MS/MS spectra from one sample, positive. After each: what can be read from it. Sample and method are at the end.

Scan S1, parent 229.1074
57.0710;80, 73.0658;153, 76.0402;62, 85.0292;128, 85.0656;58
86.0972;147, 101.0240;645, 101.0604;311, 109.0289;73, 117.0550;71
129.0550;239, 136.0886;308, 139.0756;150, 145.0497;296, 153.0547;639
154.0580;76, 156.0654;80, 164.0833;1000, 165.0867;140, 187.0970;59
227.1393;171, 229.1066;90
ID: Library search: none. No confident formula. By mass alone: 129.0550 C6H9O3+, 117.0550 C5H9O3+, 109.0289 C6H5O2+, 101.0604 C5H9O2+, 101.0240 C4H5O3+, 86.0972 C5H12N+, 85.0656 C5H9O+, 85.0292 C4H5O2+, 76.0402 C2H6NO2+, 73.0658 C4H9O+. RT 5.5 min.

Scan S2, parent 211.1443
57.0710;47 [C4H9+], 69.0345;24 [C4H5O+], 69.0709;26 [C5H9+], 70.0662;187 [C4H8N+], 82.0660;38 [C5H8N+]
83.0500;63 [C5H7O+], 83.0863;25 [C6H11+], 86.0972;388 [C5H12N+], 88.0765;37 [C4H10NO+], 98.0608;79 [C5H8NO+]
109.0653;33 [C7H9O+], 110.0605;97 [C6H8NO+], 111.0444;37 [C6H7O2+], 121.0288;26, 128.0711;241 [C6H10NO2+ (C5H9N lost)]
135.0807;42 [C9H11O+ (C2H8N2O lost)], 138.0554;223 [C7H8NO2+ (C4H11N lost)], 156.0657;63, 166.1227;31 [C10H16NO+ (CH3NO lost)], 183.1496;83 [C10H19N2O+ (CO lost)]
184.1336;147 [C10H18NO2+ (HCN lost)], 211.1445;1000 [precursor]
ID: C11H19N2O2+; most likely C11H18N2O2 as [M+H]+. No structure assigned. Class: Carboxylic acids and derivatives. RT 5.5 min.
Possible structures for C11H18N2O2 [M+H]+ (probability): Cyclo(proline-leucine), CC(C)CC1NC(=O)C2CCCN2C1=O: 0.45; something else: 0.55

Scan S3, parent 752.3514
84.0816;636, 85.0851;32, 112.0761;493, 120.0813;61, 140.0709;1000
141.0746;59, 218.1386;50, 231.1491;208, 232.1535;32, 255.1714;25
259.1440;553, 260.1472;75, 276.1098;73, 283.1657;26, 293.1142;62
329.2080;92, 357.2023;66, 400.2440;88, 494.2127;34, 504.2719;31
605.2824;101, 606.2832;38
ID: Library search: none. No confident formula. By mass alone: 140.0709 C7H10NO2+, 120.0813 C8H10N+, 112.0761 C6H10NO+, 84.0816 C5H10N+. RT 5.5 min.

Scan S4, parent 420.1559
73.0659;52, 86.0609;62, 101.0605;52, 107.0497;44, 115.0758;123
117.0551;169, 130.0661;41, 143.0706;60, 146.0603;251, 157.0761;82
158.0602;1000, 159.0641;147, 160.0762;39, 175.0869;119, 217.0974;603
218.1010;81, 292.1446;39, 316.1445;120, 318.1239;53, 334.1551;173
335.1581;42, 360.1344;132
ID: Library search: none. Candidate ion formulas, none certain: C23H22N3O5+ (90% of fragment height). By mass alone: 157.0761 C10H9N2+, 117.0551 C5H9O3+, 115.0758 C6H11O2+, 101.0605 C5H9O2+, 86.0609 C4H8NO+. RT 5.5 min.

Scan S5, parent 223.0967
55.0553;29, 73.0658;69 [C4H9O+], 83.0500;1000 [C5H7O+], 84.0533;59, 95.0863;32
101.0605;48 [C5H9O2+], 107.0499;29, 109.0290;30, 115.0758;370 [C6H11O2+], 121.0289;64 [C7H5O2+]
125.0602;27, 135.0809;73 [C9H11O+ (C3H4O3 lost)], 139.0758;107 [C8H11O2+ (C4H4O2 lost)], 141.0549;222 [C7H9O3+ (C5H6O lost)], 151.0392;37
155.9751;32, 156.9831;30, 163.0755;38, 177.9565;33, 181.0862;236 [C10H13O3+ (C2H2O lost)]
195.1496;73, 200.9725;44
ID: C12H15O4+; most likely C12H14O4 as [M+H]+. No structure assigned. RT 5.5 min.

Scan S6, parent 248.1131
57.0346;125, 69.0710;151 [C5H9+], 71.0501;111 [C4H7O+], 73.0658;381 [C4H9O+], 101.0240;647 [C4H5O3+]
101.0604;223 [C5H9O2+], 105.0342;141 [C7H5O+], 105.0708;110 [C8H9+], 111.0446;226 [C6H7O2+], 115.0757;213 [C6H11O2+]
117.0551;485 [C5H9O3+], 119.0529;186, 120.0812;648 [C8H10N+], 121.0289;269 [C7H5O2+], 129.0551;1000 [C6H9O3+]
143.0706;246, 145.0498;203 [C6H9O4+], 145.0850;138, 148.0758;620 [C9H10NO+], 173.0812;363 [C8H13O4+ (C2H5NO2 lost)]
187.0973;118 [C9H15O4+ (CH3NO2 lost)], 215.0918;653
ID: Ion formula probably C10H18NO6+. A better scan would help confirm this. RT 5.5 min.

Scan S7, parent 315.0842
57.0346;173 [C3H5O+], 73.0658;197 [C4H9O+], 83.0500;77 [C5H7O+], 86.0609;133, 88.0402;152
101.0241;90 [C4H5O3+], 101.0604;203 [C5H9O2+], 103.0397;109 [C4H7O3+], 107.0498;136 [C7H7O+], 111.0445;921 [C6H7O2+]
115.0758;278 [C6H11O2+], 117.0550;386 [C5H9O3+], 129.0552;124 [C6H9O3+], 132.1022;104, 143.0706;154
145.0498;232 [C6H9O4+], 159.0654;535 [C7H11O4+], 171.0653;1000 [C8H11O4+], 172.0685;80, 181.0862;94 [C10H13O3+]
269.1544;119, 313.1245;138
ID: C12H20KO7+; most likely C12H20O7 as [M+K]+. No structure assigned. This ion alone may not settle the call. RT 5.5 min.

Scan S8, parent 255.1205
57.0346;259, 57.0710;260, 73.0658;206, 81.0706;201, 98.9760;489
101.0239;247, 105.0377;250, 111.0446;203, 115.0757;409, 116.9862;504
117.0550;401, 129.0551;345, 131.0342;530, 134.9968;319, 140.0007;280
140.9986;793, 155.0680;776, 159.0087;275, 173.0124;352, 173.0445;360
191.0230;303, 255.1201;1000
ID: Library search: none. No confident formula. By mass alone: 129.0551 C6H9O3+, 117.0550 C5H9O3+, 115.0757 C6H11O2+, 101.0239 C4H5O3+, 81.0706 C6H9+. RT 5.5 min.

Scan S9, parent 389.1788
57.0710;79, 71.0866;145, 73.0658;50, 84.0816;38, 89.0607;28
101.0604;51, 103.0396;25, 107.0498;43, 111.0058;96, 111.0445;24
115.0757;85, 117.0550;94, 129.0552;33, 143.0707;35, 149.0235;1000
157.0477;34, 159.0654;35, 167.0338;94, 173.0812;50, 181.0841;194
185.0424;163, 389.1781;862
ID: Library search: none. No confident formula. By mass alone: 117.0550 C5H9O3+, 115.0757 C6H11O2+, 101.0604 C5H9O2+. RT 5.5 min.

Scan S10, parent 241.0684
57.0346;130 [C3H5O+], 73.0658;447 [C4H9O+], 83.0500;421 [C5H7O+], 86.0609;596, 87.0448;168 [C4H7O2+]
97.1021;133, 101.0604;777 [C5H9O2+], 111.0058;128 [C3H4NaO3+], 111.0445;239 [C6H7O2+], 111.0810;111 [C7H11O+]
115.0394;174 [C5H7O3+], 115.0758;677 [C6H11O2+], 127.0395;195 [C6H7O3+], 127.0761;155 [C7H11O2+], 131.0345;150 [C5H7O4+]
143.0707;820, 159.0653;582 [C7H11O4+ (C2H3NaO2 lost)], 169.0860;114, 171.0656;108 [C8H11O4+ (CH3NaO2 lost)], 181.0474;1000 [C7H10NaO4+ (C2H4O2 lost)]
181.0855;168, 241.0680;559 [precursor]
ID: C9H14NaO6+; most likely C9H14O6 as [M+Na]+. No structure assigned. A better scan would help confirm this. RT 5.5 min.

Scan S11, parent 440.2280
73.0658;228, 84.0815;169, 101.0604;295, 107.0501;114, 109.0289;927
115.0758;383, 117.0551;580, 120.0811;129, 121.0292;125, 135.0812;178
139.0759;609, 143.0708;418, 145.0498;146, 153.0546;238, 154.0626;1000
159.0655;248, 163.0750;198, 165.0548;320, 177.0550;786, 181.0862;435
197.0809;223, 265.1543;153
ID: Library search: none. Candidate ion formulas, none certain: C22H34NO8+ (93% of fragment height). Under C22H34NO8+: fragment formulas: 197.0809 C10H13O4+, 181.0862 C10H13O3+, 177.0550 C10H9O3+, 165.0548 C9H9O3+, 163.0750 C10H11O2+, 159.0655 C7H11O4+, 153.0546 C8H9O3+, 145.0498 C6H9O4+, 139.0759 C8H11O2+, 135.0812 C9H11O+, 121.0292 C7H5O2+, 117.0551 C5H9O3+, 115.0758 C6H11O2+, 109.0289 C6H5O2+, 107.0501 C7H7O+, 101.0604 C5H9O2+, 73.0658 C4H9O+. RT 5.5 min.

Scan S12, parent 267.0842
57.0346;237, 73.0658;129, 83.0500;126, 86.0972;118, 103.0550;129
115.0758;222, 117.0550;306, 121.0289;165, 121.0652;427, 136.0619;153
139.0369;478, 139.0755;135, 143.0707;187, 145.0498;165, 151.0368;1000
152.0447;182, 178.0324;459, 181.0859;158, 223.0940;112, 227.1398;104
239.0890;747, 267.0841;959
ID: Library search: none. No confident formula. Mass differences fit CO to 239.0890, CO2 to 223.0940. By mass alone: 121.0652 C8H9O+, 117.0550 C5H9O3+, 115.0758 C6H11O2+, 103.0550 C8H7+, 86.0972 C5H12N+, 83.0500 C5H7O+. RT 5.5 min.

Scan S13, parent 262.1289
67.0552;33, 71.0501;46 [C4H7O+], 73.0532;28, 73.0658;26, 83.0499;27
87.0448;24, 101.0604;75 [C5H9O2+], 111.0445;208 [C6H7O2+], 120.0812;211, 129.0552;1000 [C6H9O3+]
130.0583;71, 162.0914;116 [C10H12NO+], 166.0863;30, 199.0967;187 [C10H15O4+ (CH5NO2 lost)], 200.1001;24
204.0531;37, 217.1072;57 [C10H17O5+ (CH3NO lost)], 229.1071;21
ID: Ion formula probably C11H20NO6+. RT 5.5 min.

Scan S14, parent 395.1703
53.0397;119 [C4H5+], 73.0658;107 [C4H9O+], 101.0604;145 [C5H9O2+], 109.0290;1000 [C6H5O2+], 110.0323;57
115.0758;307 [C6H11O2+], 117.0550;135 [C5H9O3+], 129.0549;55 [C6H9O3+], 135.0809;207 [C9H11O+], 136.0523;87
138.0683;71, 139.0758;252 [C8H11O2+], 143.0707;207, 153.0547;64 [C8H9O3+], 154.0626;376 [C8H10O3+•]
157.0108;57, 159.0652;75 [C7H11O4+], 163.0755;102 [C10H11O2+], 165.0548;208 [C9H9O3+], 180.0790;50
181.0862;163 [C10H13O3+], 197.0810;99 [C10H13O4+]
ID: C20H27O8+; most likely C20H26O8 as [M+H]+. No structure assigned. This ion alone may not settle the call. RT 5.4 min.

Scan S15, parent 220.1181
57.0346;143 [C3H5O+], 73.0658;392 [C4H9O+], 79.0221;171, 91.0550;303 [C7H7+], 95.0862;153 [C7H11+]
101.0242;126 [C4H5O3+], 101.0605;456 [C5H9O2+], 109.1016;123 [C8H13+], 115.0758;935 [C6H11O2+], 119.0860;131
120.0812;124 [C8H10N+], 121.0289;789 [C7H5O2+ (C2H13NO3 lost)], 135.1172;215, 146.0272;134, 159.0654;422 [C7H11O4+ (C2H7NO lost)]
161.1324;120, 177.0340;169, 197.0404;318, 203.1439;131, 203.1797;148
205.1591;1000, 206.1623;161
ID: Ion formula probably C9H18NO5+. This spectrum alone may not be enough to confirm it. RT 5.5 min.

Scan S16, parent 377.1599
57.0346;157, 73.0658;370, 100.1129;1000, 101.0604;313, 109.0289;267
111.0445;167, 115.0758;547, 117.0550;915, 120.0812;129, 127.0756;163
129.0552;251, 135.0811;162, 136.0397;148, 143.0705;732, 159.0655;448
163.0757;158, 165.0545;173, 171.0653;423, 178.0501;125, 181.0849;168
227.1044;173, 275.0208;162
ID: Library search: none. Candidate ion formulas, none certain: C17H27N2NaO4P+ (87% of fragment height). By mass alone: 135.0811 C9H11O+, 129.0552 C6H9O3+, 120.0812 C8H10N+, 117.0550 C5H9O3+, 115.0758 C6H11O2+, 111.0445 C6H7O2+, 109.0289 C6H5O2+, 101.0604 C5H9O2+, 100.1129 C6H14N+. RT 5.5 min.

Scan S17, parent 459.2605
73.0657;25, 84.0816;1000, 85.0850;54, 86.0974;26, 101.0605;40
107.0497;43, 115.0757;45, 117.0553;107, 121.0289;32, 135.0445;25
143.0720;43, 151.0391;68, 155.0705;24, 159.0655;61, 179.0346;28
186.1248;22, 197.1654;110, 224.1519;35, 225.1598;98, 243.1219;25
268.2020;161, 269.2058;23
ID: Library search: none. No confident formula. By mass alone: 117.0553 C5H9O3+, 84.0816 C5H10N+. RT 5.5 min.

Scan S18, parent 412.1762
55.0554;100, 73.0658;566 [C4H9O+], 84.0816;103 [C5H10N+], 101.0605;654 [C5H9O2+], 107.0498;396 [C7H7O+]
109.0290;149 [C6H5O2+], 115.0758;622 [C6H11O2+], 117.0551;1000 [C5H9O3+], 121.0286;105 [C7H5O2+], 121.0652;99 [C8H9O+]
121.1016;107 [C9H13+], 136.0761;134 [C8H10NO+], 143.0709;402, 145.0497;260 [C6H9O4+], 159.0653;463 [C7H11O4+]
181.0863;122 [C10H13O3+], 187.0612;140 [C8H11O5+], 209.0964;161 [C15H13O+], 211.1115;113 [C15H15O+], 241.1213;102
380.1493;249 [C22H22NO5+ (CH4O lost)], 412.1774;110 [precursor]
ID: Ion formula probably C23H26NO6+. RT 5.5 min.

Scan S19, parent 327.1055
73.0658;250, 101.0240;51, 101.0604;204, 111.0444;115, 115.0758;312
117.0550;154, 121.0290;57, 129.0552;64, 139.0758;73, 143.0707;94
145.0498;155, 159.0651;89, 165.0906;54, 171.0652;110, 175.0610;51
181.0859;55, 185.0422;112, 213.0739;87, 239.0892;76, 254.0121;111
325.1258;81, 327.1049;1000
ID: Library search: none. No confident formula. By mass alone: 129.0552 C6H9O3+, 117.0550 C5H9O3+, 115.0758 C6H11O2+, 111.0444 C6H7O2+, 101.0604 C5H9O2+, 101.0240 C4H5O3+. RT 5.5 min.

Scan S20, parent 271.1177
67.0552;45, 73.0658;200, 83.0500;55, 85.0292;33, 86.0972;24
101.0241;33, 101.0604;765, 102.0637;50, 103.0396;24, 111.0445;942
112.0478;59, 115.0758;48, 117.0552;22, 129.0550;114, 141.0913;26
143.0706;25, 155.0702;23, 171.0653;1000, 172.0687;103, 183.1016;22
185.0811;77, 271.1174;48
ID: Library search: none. Candidate ion formulas, none certain: C13H19O6+ (86% of fragment height). If right, neutral C13H18O6, [M+H]+. Under C13H19O6+: assigned ions: 185.0811 C9H13O4+, 171.0653 C8H11O4+, 129.0550 C6H9O3+, 115.0758 C6H11O2+, 111.0445 C6H7O2+, 101.0604 C5H9O2+, 83.0500 C5H7O+, 73.0658 C4H9O+, 67.0552 C5H7+. RT 5.5 min.

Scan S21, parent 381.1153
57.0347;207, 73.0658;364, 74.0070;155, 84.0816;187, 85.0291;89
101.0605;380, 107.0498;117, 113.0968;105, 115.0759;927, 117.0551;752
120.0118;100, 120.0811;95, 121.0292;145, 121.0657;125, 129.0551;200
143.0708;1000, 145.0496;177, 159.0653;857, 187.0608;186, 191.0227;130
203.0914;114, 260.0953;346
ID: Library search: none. No confident formula. By mass alone: 129.0551 C6H9O3+, 121.0657 C8H9O+, 120.0811 C8H10N+, 117.0551 C5H9O3+, 115.0759 C6H11O2+, 113.0968 C7H13O+, 107.0498 C7H7O+, 101.0605 C5H9O2+, 85.0291 C4H5O2+, 84.0816 C5H10N+. RT 5.5 min.

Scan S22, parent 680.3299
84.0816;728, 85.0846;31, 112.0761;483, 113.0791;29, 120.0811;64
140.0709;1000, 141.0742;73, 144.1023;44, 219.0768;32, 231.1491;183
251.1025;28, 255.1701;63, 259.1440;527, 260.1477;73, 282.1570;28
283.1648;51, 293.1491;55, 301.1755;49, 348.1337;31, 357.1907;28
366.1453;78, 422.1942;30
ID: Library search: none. No confident formula. By mass alone: 140.0709 C7H10NO2+, 120.0811 C8H10N+, 112.0761 C6H10NO+, 84.0816 C5H10N+. RT 5.5 min.

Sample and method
Source: Fusarium fujikuroi
Instrument: Q Exactive
Treatment: unconditioned medium control
Material: culture extract
Medium: high-nitrogen ICI medium (60 mM NH4NO3)
Title: Fusarium
Tags: Co-Culture 10% ICI 100% ICI
